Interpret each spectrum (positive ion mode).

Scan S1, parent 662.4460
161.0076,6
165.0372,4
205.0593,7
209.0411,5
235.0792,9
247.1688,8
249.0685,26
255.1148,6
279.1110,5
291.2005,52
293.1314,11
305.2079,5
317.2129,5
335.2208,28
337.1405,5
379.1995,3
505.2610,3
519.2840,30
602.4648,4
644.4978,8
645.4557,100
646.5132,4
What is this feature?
Composition C34H64NO11+; not identified further. A better scan would help confirm this. RT 16.9 min.

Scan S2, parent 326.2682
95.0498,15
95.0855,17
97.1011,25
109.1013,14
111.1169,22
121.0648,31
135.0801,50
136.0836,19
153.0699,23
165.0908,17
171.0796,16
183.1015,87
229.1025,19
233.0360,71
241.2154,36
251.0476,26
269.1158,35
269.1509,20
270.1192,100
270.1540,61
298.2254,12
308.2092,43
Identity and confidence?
Ion formula probably C19H36NO3+. RT 16.9 min.

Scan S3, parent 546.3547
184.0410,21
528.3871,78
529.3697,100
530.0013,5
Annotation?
Composition C28H53NO7P+; not identified further. A better scan would help confirm this. Some main peaks are unassigned, so the spectrum may be mixed. RT 17.0 min.

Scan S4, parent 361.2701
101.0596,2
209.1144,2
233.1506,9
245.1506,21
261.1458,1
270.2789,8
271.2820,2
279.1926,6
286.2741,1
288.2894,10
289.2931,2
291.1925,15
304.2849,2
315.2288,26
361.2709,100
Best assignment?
Losses from the precursor: C2H6O to 315.2288. By mass alone: 101.0596 C5H9O2+. Ranked ion formulas (unconfirmed): C21H38NaO3+ (68% of fragment height). RT 17.0 min.

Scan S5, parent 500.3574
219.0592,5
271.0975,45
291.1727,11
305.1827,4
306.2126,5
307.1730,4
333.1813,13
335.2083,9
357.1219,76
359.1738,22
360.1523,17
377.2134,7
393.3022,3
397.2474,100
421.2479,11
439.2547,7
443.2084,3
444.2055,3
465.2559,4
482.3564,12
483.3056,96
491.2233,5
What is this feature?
Composition C27H50NO7+; not identified further. A better scan would help confirm this. Some main peaks are unassigned, so the spectrum may be mixed. RT 17.2 min.

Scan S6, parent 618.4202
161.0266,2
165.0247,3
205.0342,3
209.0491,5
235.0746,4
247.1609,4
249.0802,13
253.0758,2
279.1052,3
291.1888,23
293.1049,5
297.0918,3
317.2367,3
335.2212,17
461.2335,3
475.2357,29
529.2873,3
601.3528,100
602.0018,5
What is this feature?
Ion formula probably C32H60NO10+. A better scan would help confirm this. Some main peaks are unassigned, so the spectrum may be mixed. RT 17.3 min.

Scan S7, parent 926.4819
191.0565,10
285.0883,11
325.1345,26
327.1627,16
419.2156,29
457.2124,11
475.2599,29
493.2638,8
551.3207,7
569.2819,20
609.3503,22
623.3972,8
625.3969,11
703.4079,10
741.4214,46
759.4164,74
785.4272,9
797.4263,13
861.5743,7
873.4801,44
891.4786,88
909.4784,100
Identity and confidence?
Composition C57H68NO10+; not identified further. Class: Benzene and substituted derivatives. A better scan would help confirm this. RT 17.3 min.
Peak assignments: 909.4784 C57H67NO9+• | 873.4801 C54H67NO9+• | 797.4263 C48H61O10+ (loss of C9H7N) | 759.4164 C56H55O2+ (loss of CH13NO8) | 741.4214 C45H59NO8+• | 625.3969 C37H55NO7+• | 609.3503 C47H45+ | 569.2819 C43H37O+ | 551.3207 C30H47O9+ | 419.2156 C19H33NO9+• | 191.0565 C10H9NO3+•

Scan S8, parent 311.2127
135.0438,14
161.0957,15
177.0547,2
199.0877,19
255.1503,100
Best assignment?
Ion C18H32O2P+, likely [M+H]+ of C18H31O2P; structure open. RT 17.3 min.
Structure candidates for C18H31O2P [M+H]+, most likely first: 0.15 CC(C)(C)c1cc(C(C)(C)C)c(OPO)c(C(C)(C)C)c1 (in silico) | 0.85 something else
Peak assignments: 255.1503 C14H24O2P+ (loss of C4H8) | 199.0877 C10H16O2P+ (loss of C8H16)

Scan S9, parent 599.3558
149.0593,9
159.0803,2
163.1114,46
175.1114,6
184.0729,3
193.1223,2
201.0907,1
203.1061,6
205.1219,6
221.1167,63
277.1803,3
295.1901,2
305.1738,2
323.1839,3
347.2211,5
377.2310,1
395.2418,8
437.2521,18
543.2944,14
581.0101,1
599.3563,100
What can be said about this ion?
Losses from the precursor: C4H8 to 543.2944. Ranked ion formulas (unconfirmed): C35H51O8+ (98% of fragment height). Top candidate: [M+H]+ of C35H50O8. If C35H51O8+: main product ions: 543.2944 C31H43O8+, 437.2521 C24H37O7+, 395.2418 C22H35O6+, 347.2211 C21H31O4+, 323.1839 C18H27O5+, 277.1803 C17H25O3+, 221.1167 C13H17O3+, 205.1219 C13H17O2+, 203.1061 C13H15O2+, 175.1114 C12H15O+, 163.1114 C11H15O+, 149.0593 C9H9O2+. RT 17.6 min.

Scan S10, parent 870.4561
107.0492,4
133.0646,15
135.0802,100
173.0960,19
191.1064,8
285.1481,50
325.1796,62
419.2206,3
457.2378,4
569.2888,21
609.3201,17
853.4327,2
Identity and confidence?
Ion C54H64NO9+, likely [M+NH4]+ of C54H60O9; structure open. Class: Benzene and substituted derivatives. RT 17.6 min.
Structure candidates for C54H60O9 [M+NH4]+, most likely first: 0.16 CC1(C)c2ccc(cc2)OCC(O)COc2ccc(cc2)C(C)(C)c2ccc(cc2)OCC(O)COc2ccc(cc2)C(C)(C)c2ccc(cc2)OCC(O)COc2ccc1cc2 | 0.06 CC(C)(c1ccc(O)cc1)c1ccc(OCC(O)COc2ccc(C(C)(C)c3ccc(OCC(O)COc4ccc(C(C)(C)c5ccc(OCC6CO6)cc5)cc4)cc3)cc2)cc1 (in silico) | 0.03 C=C(C)c1ccccc1OCC(O)COc1ccc(C(C)(C)c2ccc(OCC(O)COc3ccc(C(C)(C)c4ccc(OCC(O)COc5ccccc5)cc4)cc3)cc2)cc1 (in silico) | 0.75 something else
Peak assignments: 609.3201 C39H45O6+ | 569.2888 C36H41O6+ | 457.2378 C30H33O4+ | 325.1796 C21H25O3+ | 285.1481 C18H21O3+ | 191.1064 C12H15O2+ | 173.0960 C12H13O+ | 135.0802 C9H11O+ | 133.0646 C9H9O+ | 107.0492 C7H7O+

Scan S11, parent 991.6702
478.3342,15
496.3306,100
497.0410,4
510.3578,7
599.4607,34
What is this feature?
Composition C48H101N2O14P2+; not identified further. A better scan would help confirm this. RT 17.7 min.
Peak assignments: 599.4607 C33H63N2O7+ | 510.3578 C32H48NO4+ | 496.3306 C24H52NO5P2+

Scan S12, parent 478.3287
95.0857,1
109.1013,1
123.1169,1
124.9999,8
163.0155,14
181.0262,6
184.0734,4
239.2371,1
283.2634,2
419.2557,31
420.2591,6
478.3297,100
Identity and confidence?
Likely the lipid LPC O-16:2 (C24H48NO6P, [M+H]+). RT 17.7 min.
Peak assignments: 478.3297 precursor | 419.2557 C21H40O6P+ (loss of C3H9N) | 283.2634 C18H35O2+ (loss of C6H14NO4P) | 239.2371 C16H31O+ | 184.0734 C5H15NO4P+ | 181.0262 C5H10O5P+ | 163.0155 C5H8O4P+ | 124.9999 C2H6O4P+

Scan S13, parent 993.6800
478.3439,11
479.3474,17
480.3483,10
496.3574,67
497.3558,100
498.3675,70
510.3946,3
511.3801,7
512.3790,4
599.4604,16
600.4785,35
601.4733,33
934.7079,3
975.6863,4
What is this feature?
Ion formula probably C48H101N2O14P2+. What was isolated is the M+2 isotope of that ion. RT 17.8 min.

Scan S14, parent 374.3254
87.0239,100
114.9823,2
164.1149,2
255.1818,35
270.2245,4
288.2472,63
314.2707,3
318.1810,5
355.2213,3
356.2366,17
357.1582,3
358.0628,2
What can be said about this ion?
Composition C21H44NO4+; not identified further. A better scan would help confirm this. RT 17.9 min.

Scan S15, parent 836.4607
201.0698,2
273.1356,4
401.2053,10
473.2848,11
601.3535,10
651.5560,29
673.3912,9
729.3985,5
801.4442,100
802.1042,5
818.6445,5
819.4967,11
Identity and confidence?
Ion formula probably C40H70NO17+. A better scan would help confirm this. RT 17.9 min.

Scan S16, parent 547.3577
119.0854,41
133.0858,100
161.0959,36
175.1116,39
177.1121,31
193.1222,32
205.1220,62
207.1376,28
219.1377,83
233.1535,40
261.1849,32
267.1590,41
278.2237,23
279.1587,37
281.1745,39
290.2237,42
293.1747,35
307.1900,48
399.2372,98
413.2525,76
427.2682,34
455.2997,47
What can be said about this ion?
By mass alone: 133.0858 C6H13O3+, 119.0854 C9H11+. Often a marker: 133.0858 (polyethylene glycol unit); isomers are possible. Ranked ion formulas (unconfirmed): C27H51N2O9+ (95% of fragment height). RT 18.0 min.

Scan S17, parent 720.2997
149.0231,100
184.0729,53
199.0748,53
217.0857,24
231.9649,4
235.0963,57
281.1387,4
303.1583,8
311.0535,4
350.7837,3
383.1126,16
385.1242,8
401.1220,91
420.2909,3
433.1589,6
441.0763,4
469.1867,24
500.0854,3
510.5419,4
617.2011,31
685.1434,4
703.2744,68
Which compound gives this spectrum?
Losses from the precursor: NH3 to 703.2744. Ranked ion formulas (unconfirmed): C39H46NO12+ (86% of fragment height); C40H50NO7S2+ (91% of fragment height). If C39H46NO12+: fragment formulas: 703.2744 C39H43O12+, 617.2011 C34H33O11+, 469.1867 C26H29O8+, 401.1220 C21H21O8+, 383.1126 C21H19O7+, 303.1583 C18H23O4+, 281.1387 C15H21O5+, 235.0963 C13H15O4+, 217.0857 C13H13O3+, 199.0748 C13H11O2+, 149.0231 C8H5O3+. RT 18.0 min.

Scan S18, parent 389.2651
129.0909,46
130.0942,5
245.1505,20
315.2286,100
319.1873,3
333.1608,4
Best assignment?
By mass alone: 129.0909 C7H13O2+. Ranked ion formulas (unconfirmed): C22H38NaO4+ (86% of fragment height). RT 18.1 min.

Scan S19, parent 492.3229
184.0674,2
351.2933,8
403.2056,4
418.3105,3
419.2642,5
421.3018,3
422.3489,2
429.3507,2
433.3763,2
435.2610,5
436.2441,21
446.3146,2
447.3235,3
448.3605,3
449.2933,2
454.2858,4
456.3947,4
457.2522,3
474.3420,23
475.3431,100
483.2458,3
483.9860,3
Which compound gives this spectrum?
Ion formula probably C28H47NO4P+. Another ion of the same compound would help confirm this. Some main peaks are unassigned, so the spectrum may be mixed. RT 18.1 min.

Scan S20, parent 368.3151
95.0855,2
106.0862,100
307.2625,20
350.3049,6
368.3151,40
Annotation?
A weak lead: FA 18:2 amide of diethanolamine, C22H41NO3, [M+H]+. RT 18.1 min.
Peak assignments: 368.3151 precursor | 350.3049 C22H40NO2+ (loss of H2O) | 307.2625 C20H35O2+ (loss of C2H7NO) | 106.0862 C4H12NO2+

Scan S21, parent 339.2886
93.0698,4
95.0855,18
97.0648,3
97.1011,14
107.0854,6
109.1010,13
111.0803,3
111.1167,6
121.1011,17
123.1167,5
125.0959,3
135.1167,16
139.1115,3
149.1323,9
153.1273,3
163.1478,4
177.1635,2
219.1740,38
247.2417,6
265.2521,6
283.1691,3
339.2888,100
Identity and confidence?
Composition C21H39O3+; not identified further. RT 18.2 min.
Peak assignments: 339.2888 precursor | 265.2521 C18H33O+ (loss of C3H6O2) | 247.2417 C18H31+ (loss of C3H8O3) | 177.1635 C13H21+ (loss of C8H18O3) | 163.1478 C12H19+ (loss of C9H20O3) | 153.1273 C10H17O+ (loss of C11H22O2) | 149.1323 C11H17+ (loss of C10H22O3) | 139.1115 C9H15O+ | 135.1167 C10H15+ | 125.0959 C8H13O+ | 123.1167 C9H15+ | 121.1011 C9H13+ | 111.1167 C8H15+ | 111.0803 C7H11O+ | 109.1010 C8H13+ | 107.0854 C8H11+ | 97.1011 C7H13+ | 97.0648 C6H9O+ | 95.0855 C7H11+ | 93.0698 C7H9+

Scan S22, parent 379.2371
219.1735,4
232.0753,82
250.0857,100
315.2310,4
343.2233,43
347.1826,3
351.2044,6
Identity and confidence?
[M+NH4]+ of C24H27NO2, probably Octocrylene, CCCCC(CC)COC(=O)C(C#N)=C(c1ccccc1)c1ccccc1. RT 18.2 min.

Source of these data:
Sample origin: Homo sapiens
Instrument: LTQ Orbitrap Velos
Study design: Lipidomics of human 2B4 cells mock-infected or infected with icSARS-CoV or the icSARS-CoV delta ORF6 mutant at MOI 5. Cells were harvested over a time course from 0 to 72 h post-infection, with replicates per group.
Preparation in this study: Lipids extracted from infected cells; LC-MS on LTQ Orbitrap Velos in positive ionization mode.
Material: cells
Time: 0 h post-infection
Treatment: mock infection
Strain: 2B4
Method: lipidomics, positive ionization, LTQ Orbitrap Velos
Dose: MOI 5
Data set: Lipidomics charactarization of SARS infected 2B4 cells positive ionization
